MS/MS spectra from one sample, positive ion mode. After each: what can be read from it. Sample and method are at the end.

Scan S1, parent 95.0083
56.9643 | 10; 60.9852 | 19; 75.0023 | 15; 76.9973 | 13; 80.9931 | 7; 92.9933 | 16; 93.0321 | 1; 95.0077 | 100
Precursor loses H2O to 76.9973, HF to 75.0023. Retention time: 11.5 min.

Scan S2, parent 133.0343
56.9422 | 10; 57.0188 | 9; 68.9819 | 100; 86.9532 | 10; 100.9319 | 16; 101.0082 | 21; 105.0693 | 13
Likely magnesium adduct ion: MgC3H9O4+. (p = 0.74). Retention time: 11.6 min.

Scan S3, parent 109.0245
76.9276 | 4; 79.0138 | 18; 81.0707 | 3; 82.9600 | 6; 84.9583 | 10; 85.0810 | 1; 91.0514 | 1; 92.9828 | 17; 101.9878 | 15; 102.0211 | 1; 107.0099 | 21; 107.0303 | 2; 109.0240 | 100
Precursor loses CH2O to 79.0138. Retention time: 11.6 min.

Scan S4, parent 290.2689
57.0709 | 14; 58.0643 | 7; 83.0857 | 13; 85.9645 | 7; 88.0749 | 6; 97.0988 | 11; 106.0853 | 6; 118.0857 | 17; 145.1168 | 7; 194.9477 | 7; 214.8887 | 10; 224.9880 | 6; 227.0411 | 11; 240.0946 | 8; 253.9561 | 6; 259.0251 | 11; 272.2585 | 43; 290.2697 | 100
Precursor loses H2O to 272.2585. Peaks explained: 272.2585 C16H34NO2+, 118.0857 C5H12NO2+, 57.0709 C4H9+. Best ion formula, uncertain: C16H36NO3+. (p = 0.80). Retention time: 11.7 min.
Ranked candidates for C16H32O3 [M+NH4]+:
- 0.10 16-hydroxypalmitic acid, O=C(O)CCCCCCCCCCCCCCCO
- 0.04 hydroxyhexadecanoate, CCCCCCCCCCCCCCC(O)C(=O)O
- 0.86 none of these

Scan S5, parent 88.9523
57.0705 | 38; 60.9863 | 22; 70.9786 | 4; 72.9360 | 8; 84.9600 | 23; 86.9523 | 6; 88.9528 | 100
Reads as inorganic or metal-containing ion. (p = 0.80). Retention time: 11.8 min.

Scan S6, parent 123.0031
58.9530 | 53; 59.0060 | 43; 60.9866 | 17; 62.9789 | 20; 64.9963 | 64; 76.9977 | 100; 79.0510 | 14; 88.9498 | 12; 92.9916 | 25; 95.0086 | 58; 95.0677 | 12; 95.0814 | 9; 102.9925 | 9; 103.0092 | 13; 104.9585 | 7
Precursor loses CO to 95.0086, CH2O to 92.9916, CH2O2 to 76.9977. Retention time: 11.8 min.

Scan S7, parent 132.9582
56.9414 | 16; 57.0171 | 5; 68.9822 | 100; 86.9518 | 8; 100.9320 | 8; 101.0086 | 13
Reads as inorganic or metal-containing ion. (p = 0.80). Retention time: 11.9 min.

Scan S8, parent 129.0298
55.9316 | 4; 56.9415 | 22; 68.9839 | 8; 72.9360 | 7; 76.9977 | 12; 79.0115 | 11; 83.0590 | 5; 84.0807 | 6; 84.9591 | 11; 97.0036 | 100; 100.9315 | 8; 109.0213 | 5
Precursor loses CH4O to 97.0036. Tentative formulas, best first: C4H5N2O3+ 0.22. Retention time: 11.9 min.

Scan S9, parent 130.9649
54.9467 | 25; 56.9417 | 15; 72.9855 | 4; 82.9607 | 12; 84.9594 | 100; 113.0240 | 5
Reads as inorganic or metal-containing ion. (p = 0.80). Retention time: 11.9 min.

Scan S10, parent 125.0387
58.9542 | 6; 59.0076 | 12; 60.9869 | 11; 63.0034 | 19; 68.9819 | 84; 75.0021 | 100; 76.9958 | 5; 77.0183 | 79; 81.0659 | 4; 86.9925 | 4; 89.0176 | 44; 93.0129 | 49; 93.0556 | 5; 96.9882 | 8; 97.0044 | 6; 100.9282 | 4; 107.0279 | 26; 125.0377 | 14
Likely aluminium adduct ion: AlC2H10O4+. (p = 0.68). Retention time: 12.0 min.

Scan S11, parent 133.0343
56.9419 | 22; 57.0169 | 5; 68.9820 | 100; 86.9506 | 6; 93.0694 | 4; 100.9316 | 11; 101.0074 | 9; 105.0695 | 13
Likely magnesium adduct ion: MgC3H9O4+. (p = 0.74). Retention time: 12.1 min.

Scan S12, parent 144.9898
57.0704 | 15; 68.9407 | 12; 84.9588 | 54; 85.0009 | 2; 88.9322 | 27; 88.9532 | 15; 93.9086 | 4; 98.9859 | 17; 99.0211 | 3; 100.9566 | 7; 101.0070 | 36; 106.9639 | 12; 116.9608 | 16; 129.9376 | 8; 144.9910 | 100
Reads as inorganic or metal-containing ion. This scan alone may not settle the call. (p = 0.52). Retention time: 12.3 min.

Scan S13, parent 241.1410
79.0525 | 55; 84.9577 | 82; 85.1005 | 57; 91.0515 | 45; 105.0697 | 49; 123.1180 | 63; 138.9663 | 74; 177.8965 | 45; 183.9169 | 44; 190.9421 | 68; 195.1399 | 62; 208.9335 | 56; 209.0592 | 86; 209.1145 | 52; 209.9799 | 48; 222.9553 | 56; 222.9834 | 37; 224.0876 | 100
Precursor loses CH4O to 209.1145. Fragments with one fitting formula: 85.1005 C6H13+. Retention time: 12.3 min.

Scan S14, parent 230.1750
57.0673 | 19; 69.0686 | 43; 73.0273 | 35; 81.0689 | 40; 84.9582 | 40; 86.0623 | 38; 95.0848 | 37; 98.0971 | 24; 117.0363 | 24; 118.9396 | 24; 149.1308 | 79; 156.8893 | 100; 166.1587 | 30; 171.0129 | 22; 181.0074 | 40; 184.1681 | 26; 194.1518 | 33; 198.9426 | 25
Precursor loses CH2O2 to 184.1681, CH2O2 + H2O to 166.1587. Fragment formulas: 166.1587 C11H20N+, 95.0848 C7H11+, 81.0689 C6H9+, 73.0273 C3H5O2+. Best ion formula, uncertain: C12H24NO3+. Some main peaks are unassigned, so the spectrum may be mixed. Retention time: 12.3 min.

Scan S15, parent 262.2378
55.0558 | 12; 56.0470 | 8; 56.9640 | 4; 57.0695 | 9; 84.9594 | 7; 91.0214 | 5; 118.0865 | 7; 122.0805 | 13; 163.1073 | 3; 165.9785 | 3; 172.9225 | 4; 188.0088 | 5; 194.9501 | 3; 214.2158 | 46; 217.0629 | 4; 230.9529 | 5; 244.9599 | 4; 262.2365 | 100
[M+H]+ of C14H31NO3; a weak lead is N,N-bis(2-hydroxyethyl)decan-1-amine oxide, CCCCCCCCCC[N+]([O-])(CCO)CCO or something close to it. This scan alone may not settle the call. (p = 0.58). Retention time: 12.5 min.
Ranked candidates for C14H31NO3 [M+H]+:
- 0.58 N,N-bis(2-hydroxyethyl)decan-1-amine oxide, CCCCCCCCCC[N+]([O-])(CCO)CCO
- 0.42 none of these

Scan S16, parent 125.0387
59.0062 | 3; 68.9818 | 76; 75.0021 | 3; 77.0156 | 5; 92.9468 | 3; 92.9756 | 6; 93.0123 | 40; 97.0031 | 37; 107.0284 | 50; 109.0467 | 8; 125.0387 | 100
Likely aluminium adduct ion: AlC2H10O4+. (p = 0.79). Retention time: 12.5 min.

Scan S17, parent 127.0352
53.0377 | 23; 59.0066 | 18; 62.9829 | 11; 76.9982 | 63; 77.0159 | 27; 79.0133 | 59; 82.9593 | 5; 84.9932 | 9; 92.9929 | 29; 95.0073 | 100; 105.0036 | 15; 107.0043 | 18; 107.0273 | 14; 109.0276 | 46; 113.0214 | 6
Likely magnesium adduct ion: MgC3H7N2O2+. (p = 0.71). Retention time: 12.5 min.

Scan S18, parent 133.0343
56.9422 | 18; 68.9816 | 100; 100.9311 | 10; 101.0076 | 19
Likely magnesium adduct ion: MgC3H9O4+. (p = 0.74). Retention time: 12.6 min.

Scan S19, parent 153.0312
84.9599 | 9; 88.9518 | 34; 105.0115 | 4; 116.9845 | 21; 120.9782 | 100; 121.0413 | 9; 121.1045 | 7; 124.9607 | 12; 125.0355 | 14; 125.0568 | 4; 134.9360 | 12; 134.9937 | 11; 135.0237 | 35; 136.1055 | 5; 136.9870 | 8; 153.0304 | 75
Reads as inorganic or metal-containing ion. This scan alone may not settle the call. (p = 0.64). Retention time: 12.7 min.

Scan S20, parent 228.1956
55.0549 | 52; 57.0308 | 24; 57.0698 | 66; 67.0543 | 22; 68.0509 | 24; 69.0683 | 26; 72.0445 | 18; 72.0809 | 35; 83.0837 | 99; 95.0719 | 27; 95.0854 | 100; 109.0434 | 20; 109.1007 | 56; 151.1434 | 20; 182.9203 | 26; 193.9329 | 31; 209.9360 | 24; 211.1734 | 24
Fragment formulas: 109.1007 C8H13+, 95.0854 C7H11+, 57.0698 C4H9+. The ion is C13H26NO2+. Retention time: 12.8 min.

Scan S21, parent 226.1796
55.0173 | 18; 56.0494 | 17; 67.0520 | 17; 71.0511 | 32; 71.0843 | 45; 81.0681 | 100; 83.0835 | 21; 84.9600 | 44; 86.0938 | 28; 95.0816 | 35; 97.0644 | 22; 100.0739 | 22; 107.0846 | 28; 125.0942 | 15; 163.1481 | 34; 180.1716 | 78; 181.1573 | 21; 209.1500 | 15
Precursor loses CH3NO to 181.1573. Fragments with one fitting formula: 163.1481 C12H19+, 56.0494 C3H6N+, 55.0173 C3H3O+. Retention time: 12.8 min.

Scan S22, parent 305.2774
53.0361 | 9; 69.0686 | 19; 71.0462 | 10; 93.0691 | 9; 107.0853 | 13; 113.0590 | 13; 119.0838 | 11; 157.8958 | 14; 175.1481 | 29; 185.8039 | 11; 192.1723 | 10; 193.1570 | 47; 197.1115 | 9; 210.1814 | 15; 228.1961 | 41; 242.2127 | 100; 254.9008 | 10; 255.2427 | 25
Unknown. Retention time: 13.0 min.

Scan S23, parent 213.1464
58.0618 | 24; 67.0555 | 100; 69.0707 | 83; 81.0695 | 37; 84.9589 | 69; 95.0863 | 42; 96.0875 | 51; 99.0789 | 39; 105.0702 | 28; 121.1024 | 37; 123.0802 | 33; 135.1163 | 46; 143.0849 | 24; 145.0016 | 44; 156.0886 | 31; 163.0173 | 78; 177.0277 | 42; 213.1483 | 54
No annotation. Retention time: 13.0 min.

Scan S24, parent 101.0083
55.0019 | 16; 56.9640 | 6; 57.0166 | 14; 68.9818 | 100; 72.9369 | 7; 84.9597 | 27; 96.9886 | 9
Reads as inorganic or metal-containing ion. (p = 0.80). Retention time: 13.0 min.

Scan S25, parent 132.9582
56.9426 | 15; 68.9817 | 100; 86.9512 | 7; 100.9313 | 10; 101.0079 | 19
Reads as inorganic or metal-containing ion. (p = 0.80). Retention time: 13.0 min.

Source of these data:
Instrument: 6545 Q-TOF LC/MS
Study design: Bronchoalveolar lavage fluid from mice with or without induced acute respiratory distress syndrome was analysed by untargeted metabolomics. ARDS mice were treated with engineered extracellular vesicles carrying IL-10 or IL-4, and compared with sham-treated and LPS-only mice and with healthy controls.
Run type: blank
Project: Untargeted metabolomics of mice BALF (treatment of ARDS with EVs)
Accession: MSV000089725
